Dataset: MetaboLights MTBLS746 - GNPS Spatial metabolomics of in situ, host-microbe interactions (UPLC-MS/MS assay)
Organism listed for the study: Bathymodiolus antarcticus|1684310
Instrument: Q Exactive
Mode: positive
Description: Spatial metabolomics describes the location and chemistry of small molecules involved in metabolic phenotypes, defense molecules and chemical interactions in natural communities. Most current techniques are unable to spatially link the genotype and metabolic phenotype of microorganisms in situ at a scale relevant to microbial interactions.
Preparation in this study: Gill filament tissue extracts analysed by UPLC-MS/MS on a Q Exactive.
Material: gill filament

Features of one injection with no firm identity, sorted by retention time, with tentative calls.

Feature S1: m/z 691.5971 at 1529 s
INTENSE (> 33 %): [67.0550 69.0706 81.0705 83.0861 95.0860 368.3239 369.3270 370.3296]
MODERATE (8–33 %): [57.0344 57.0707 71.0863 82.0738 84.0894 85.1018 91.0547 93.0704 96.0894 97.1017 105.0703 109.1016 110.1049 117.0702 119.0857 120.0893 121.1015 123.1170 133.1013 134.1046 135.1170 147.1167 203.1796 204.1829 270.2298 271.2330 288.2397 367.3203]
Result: Small ions: 135.1170 C10H15+, 133.1013 C10H13+, 123.1170 C9H15+, 121.1015 C9H13+, 119.0857 C9H11+, 117.0702 C9H9+, 109.1016 C8H13+, 105.0703 C8H9+, 97.1017 C7H13+, 95.0860 C7H11+, 93.0704 C7H9+, 91.0547 C7H7+, 85.1018 C6H13+, 83.0861 C6H11+, 81.0705 C6H9+, 71.0863 C5H11+, 69.0706 C5H9+, 67.0550 C5H7+. Often a marker: 91.0547 (benzyl or tropylium); isomers are possible. No formula scored well. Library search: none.

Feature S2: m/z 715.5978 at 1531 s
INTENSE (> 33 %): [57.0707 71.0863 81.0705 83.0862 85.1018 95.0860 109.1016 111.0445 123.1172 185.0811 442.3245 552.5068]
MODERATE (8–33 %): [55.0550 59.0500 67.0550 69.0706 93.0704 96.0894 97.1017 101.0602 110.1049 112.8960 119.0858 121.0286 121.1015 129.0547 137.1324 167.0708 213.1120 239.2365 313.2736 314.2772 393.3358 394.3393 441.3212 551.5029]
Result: Small ions: 137.1324 C10H17+, 129.0547 C6H9O3+, 123.1172 C9H15+, 121.1015 C9H13+, 119.0858 C9H11+, 111.0445 C6H7O2+, 109.1016 C8H13+, 101.0602 C5H9O2+, 97.1017 C7H13+, 95.0860 C7H11+, 93.0704 C7H9+, 85.1018 C6H13+, 83.0862 C6H11+, 81.0705 C6H9+, 71.0863 C5H11+, 69.0706 C5H9+, 67.0550 C5H7+. No formula scored well. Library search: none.

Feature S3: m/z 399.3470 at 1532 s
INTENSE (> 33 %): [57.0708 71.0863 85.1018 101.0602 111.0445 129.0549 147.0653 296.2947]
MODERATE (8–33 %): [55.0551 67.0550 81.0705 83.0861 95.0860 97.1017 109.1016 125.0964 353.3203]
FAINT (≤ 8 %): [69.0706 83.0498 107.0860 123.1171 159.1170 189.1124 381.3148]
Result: Likely formula C24H46O4 ([M+H]+, ion C24H47O4+). Class: Fatty Acyls. (p = 0.96).
Candidates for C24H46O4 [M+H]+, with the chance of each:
0.16 bis(7-methyloctyl) hexanedioate, CC(C)CCCCCCOC(=O)CCCCC(=O)OCCCCCCC(C)C
0.03 dinonyl hexanedioate, CCCCCCCCCOC(=O)CCCCC(=O)OCCCCCCCCC
0.81 other
Peaks:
m/z 189.1124 C9H17O4+
m/z 159.1170 C12H15+
m/z 147.0653 C6H11O4+
m/z 129.0549 C6H9O3+
m/z 125.0964 C8H13O+
m/z 123.1171 C9H15+
m/z 111.0445 C6H7O2+
m/z 109.1016 C8H13+
m/z 107.0860 C8H11+
m/z 101.0602 C5H9O2+
m/z 97.1017 C7H13+
m/z 95.0860 C7H11+
m/z 85.1018 C6H13+
m/z 83.0861 C6H11+
m/z 83.0498 C5H7O+
m/z 81.0705 C6H9+
m/z 71.0863 C5H11+
m/z 69.0706 C5H9+
m/z 67.0550 C5H7+
m/z 57.0708 C4H9+
m/z 55.0551 C4H7+

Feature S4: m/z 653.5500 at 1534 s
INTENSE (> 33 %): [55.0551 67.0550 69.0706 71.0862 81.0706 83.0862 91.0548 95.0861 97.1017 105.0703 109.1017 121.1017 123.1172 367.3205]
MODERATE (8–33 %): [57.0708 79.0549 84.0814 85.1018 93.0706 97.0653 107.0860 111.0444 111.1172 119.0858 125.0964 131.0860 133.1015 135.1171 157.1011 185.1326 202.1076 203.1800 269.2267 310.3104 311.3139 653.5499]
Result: Small ions: 135.1171 C10H15+, 133.1015 C10H13+, 131.0860 C10H11+, 125.0964 C8H13O+, 123.1172 C9H15+, 121.1017 C9H13+, 119.0858 C9H11+, 111.1172 C8H15+, 111.0444 C6H7O2+, 109.1017 C8H13+, 107.0860 C8H11+, 105.0703 C8H9+, 97.1017 C7H13+, 97.0653 C6H9O+, 95.0861 C7H11+, 93.0706 C7H9+, 91.0548 C7H7+, 85.1018 C6H13+, 84.0814 C5H10N+, 83.0862 C6H11+, 81.0706 C6H9+, 79.0549 C6H7+, 71.0862 C5H11+, 69.0706 C5H9+, 67.0550 C5H7+. Often a marker: 91.0548 (benzyl or tropylium), 84.0814 (lysine or pipecolate immonium); isomers are possible. No formula scored well. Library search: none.

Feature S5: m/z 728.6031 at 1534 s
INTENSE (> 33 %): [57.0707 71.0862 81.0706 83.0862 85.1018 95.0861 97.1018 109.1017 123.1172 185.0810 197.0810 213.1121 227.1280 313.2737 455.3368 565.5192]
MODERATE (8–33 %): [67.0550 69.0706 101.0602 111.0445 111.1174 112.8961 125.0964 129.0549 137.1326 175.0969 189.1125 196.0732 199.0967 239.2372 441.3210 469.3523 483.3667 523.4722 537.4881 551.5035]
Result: Ion formula probably C42H82NO8+.
Peaks:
m/z 565.5192 C36H69O4+
m/z 551.5035 C35H67O4+
m/z 537.4881 C34H65O4+
m/z 239.2372 C16H31O+
m/z 227.1280 C12H19O4+
m/z 213.1121 C11H17O4+
m/z 199.0967 C10H15O4+
m/z 197.0810 C10H13O4+
m/z 196.0732 C10H12O4+•
m/z 189.1125 C9H17O4+
m/z 185.0810 C9H13O4+
m/z 175.0969 C8H15O4+
m/z 137.1326 C10H17+
m/z 129.0549 C6H9O3+
m/z 125.0964 C8H13O+
m/z 123.1172 C9H15+
m/z 111.1174 C8H15+
m/z 111.0445 C6H7O2+
m/z 109.1017 C8H13+
m/z 101.0602 C5H9O2+
m/z 97.1018 C7H13+
m/z 95.0861 C7H11+
m/z 85.1018 C6H13+
m/z 83.0862 C6H11+
m/z 81.0706 C6H9+
m/z 71.0862 C5H11+
m/z 69.0706 C5H9+
m/z 67.0550 C5H7+
m/z 57.0707 C4H9+

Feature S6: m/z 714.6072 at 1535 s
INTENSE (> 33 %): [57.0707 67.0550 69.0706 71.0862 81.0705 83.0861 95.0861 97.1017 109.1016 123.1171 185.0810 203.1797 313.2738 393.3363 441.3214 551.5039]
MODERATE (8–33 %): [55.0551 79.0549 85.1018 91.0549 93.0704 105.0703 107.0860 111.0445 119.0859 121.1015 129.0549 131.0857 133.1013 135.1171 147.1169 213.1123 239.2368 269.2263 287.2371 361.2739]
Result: Small ions: 147.1169 C11H15+, 135.1171 C10H15+, 133.1013 C10H13+, 131.0857 C10H11+, 129.0549 C6H9O3+, 123.1171 C9H15+, 121.1015 C9H13+, 119.0859 C9H11+, 111.0445 C6H7O2+, 109.1016 C8H13+, 107.0860 C8H11+, 105.0703 C8H9+, 97.1017 C7H13+, 95.0861 C7H11+, 93.0704 C7H9+, 91.0549 C7H7+, 85.1018 C6H13+, 83.0861 C6H11+, 81.0705 C6H9+, 79.0549 C6H7+, 71.0862 C5H11+, 69.0706 C5H9+, 67.0550 C5H7+. Often a marker: 91.0549 (benzyl or tropylium); isomers are possible. No formula scored well. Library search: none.

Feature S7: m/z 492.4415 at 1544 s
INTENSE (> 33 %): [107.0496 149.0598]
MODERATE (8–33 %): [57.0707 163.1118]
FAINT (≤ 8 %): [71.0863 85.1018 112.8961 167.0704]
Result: [M+NH4]+ of C31H54O3; a weak lead is octadecyl 3-(3-tert-butyl-4-hydroxyphenyl)propanoate, CCCCCCCCCCCCCCCCCCOC(=O)CCc1ccc(O)c(C(C)(C)C)c1 or something close to it. Class: Fatty Acyls. (p = 0.68).
Candidates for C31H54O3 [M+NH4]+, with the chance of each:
0.68 octadecyl 3-(3-tert-butyl-4-hydroxyphenyl)propanoate, CCCCCCCCCCCCCCCCCCOC(=O)CCc1ccc(O)c(C(C)(C)C)c1
0.04 tetradecyl 3-(3,5-ditert-butyl-4-hydroxyphenyl)propanoate, CCCCCCCCCCCCCCOC(=O)CCc1cc(C(C)(C)C)c(O)c(C(C)(C)C)c1
0.28 other
Peaks:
m/z 167.0704 C9H11O3+
m/z 163.1118 C11H15O+
m/z 149.0598 C9H9O2+
m/z 107.0496 C7H7O+
m/z 85.1018 C6H13+
m/z 71.0863 C5H11+
m/z 57.0707 C4H9+

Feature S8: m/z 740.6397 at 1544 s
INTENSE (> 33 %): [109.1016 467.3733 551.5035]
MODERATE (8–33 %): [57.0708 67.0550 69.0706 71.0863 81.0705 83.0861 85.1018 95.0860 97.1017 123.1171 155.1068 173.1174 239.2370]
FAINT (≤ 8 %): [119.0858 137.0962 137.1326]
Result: Ion formula probably C44H86NO7+.
Peaks:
m/z 551.5035 C35H67O4+
m/z 467.3733 C28H51O5+
m/z 239.2370 C16H31O+
m/z 173.1174 C9H17O3+
m/z 155.1068 C9H15O2+
m/z 137.1326 C10H17+
m/z 137.0962 C9H13O+
m/z 123.1171 C9H15+
m/z 119.0858 C9H11+
m/z 109.1016 C8H13+
m/z 97.1017 C7H13+
m/z 95.0860 C7H11+
m/z 85.1018 C6H13+
m/z 83.0861 C6H11+
m/z 81.0705 C6H9+
m/z 71.0863 C5H11+
m/z 69.0706 C5H9+
m/z 67.0550 C5H7+
m/z 57.0708 C4H9+

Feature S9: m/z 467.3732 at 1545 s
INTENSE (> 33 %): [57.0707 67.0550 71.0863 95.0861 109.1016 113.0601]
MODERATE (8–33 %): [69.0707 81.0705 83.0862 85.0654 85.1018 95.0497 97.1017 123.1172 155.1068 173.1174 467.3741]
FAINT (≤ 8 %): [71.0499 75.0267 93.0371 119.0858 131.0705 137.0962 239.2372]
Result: Ion formula probably C28H51O5+. (p = 0.81).
Peaks:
m/z 467.3741 C28H51O5+ precursor
m/z 239.2372 C16H31O+
m/z 173.1174 C9H17O3+
m/z 155.1068 C9H15O2+
m/z 137.0962 C9H13O+
m/z 131.0705 C6H11O3+
m/z 123.1172 C9H15+
m/z 119.0858 C9H11+
m/z 113.0601 C6H9O2+
m/z 109.1016 C8H13+
m/z 97.1017 C7H13+
m/z 95.0861 C7H11+
m/z 95.0497 C6H7O+
m/z 85.1018 C6H13+
m/z 85.0654 C5H9O+
m/z 83.0862 C6H11+
m/z 81.0705 C6H9+
m/z 71.0863 C5H11+
m/z 71.0499 C4H7O+
m/z 69.0707 C5H9+
m/z 67.0550 C5H7+
m/z 57.0707 C4H9+

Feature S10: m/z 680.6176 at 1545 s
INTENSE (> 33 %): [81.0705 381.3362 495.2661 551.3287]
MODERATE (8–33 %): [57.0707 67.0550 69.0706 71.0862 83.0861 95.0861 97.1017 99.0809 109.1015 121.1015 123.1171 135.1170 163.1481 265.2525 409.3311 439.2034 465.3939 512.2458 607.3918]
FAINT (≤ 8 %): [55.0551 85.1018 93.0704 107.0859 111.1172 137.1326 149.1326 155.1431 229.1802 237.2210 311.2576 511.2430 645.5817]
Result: Ion formula probably C42H82NO5+.

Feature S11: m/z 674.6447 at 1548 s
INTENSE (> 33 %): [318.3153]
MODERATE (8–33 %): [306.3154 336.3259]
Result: Ion formula probably C44H84NO3+.

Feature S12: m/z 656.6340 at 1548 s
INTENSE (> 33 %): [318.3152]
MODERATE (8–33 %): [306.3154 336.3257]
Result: Ion formula probably C44H82NO2+. This ion alone may not settle the call.

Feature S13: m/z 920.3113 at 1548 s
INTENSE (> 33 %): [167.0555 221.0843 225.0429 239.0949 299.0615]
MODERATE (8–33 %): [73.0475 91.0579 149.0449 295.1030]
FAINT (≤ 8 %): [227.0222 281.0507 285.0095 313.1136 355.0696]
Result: Likely siloxane background ion. (p = 0.95)

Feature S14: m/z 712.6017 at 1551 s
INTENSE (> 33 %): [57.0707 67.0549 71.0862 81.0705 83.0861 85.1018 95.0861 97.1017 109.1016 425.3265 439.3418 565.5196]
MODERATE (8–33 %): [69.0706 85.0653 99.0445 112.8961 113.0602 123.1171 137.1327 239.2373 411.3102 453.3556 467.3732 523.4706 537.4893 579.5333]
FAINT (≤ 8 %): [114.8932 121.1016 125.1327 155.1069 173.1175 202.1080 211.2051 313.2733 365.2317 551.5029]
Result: A weak lead: Cer 44:3;O2, C44H83NO3, [M+K]+. This ion alone may not settle the call. (p = 0.53).
Peaks:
m/z 239.2373 C16H31O+
m/z 173.1175 C9H17O3+
m/z 155.1069 C9H15O2+
m/z 137.1327 C10H17+
m/z 125.1327 C9H17+
m/z 123.1171 C9H15+
m/z 121.1016 C9H13+
m/z 113.0602 C6H9O2+
m/z 109.1016 C8H13+
m/z 99.0445 C5H7O2+
m/z 97.1017 C7H13+
m/z 95.0861 C7H11+
m/z 85.1018 C6H13+
m/z 85.0653 C5H9O+
m/z 83.0861 C6H11+
m/z 81.0705 C6H9+
m/z 71.0862 C5H11+
m/z 69.0706 C5H9+
m/z 67.0549 C5H7+
m/z 57.0707 C4H9+

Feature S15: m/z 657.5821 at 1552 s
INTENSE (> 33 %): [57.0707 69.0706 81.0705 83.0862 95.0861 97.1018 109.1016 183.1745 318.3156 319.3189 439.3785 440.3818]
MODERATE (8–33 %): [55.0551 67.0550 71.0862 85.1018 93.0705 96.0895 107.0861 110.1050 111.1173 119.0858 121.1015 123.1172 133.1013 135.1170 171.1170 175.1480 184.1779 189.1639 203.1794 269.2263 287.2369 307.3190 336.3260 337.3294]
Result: Ion formula probably C43H77O4+. (p = 0.58).
Peaks:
m/z 439.3785 C27H51O4+
m/z 203.1794 C15H23+
m/z 189.1639 C14H21+
m/z 183.1745 C12H23O+
m/z 175.1480 C13H19+
m/z 171.1170 C13H15+
m/z 135.1170 C10H15+
m/z 133.1013 C10H13+
m/z 123.1172 C9H15+
m/z 121.1015 C9H13+
m/z 119.0858 C9H11+
m/z 111.1173 C8H15+
m/z 109.1016 C8H13+
m/z 107.0861 C8H11+
m/z 97.1018 C7H13+
m/z 95.0861 C7H11+
m/z 93.0705 C7H9+
m/z 85.1018 C6H13+
m/z 83.0862 C6H11+
m/z 81.0705 C6H9+
m/z 71.0862 C5H11+
m/z 69.0706 C5H9+
m/z 67.0550 C5H7+
m/z 57.0707 C4H9+
m/z 55.0551 C4H7+
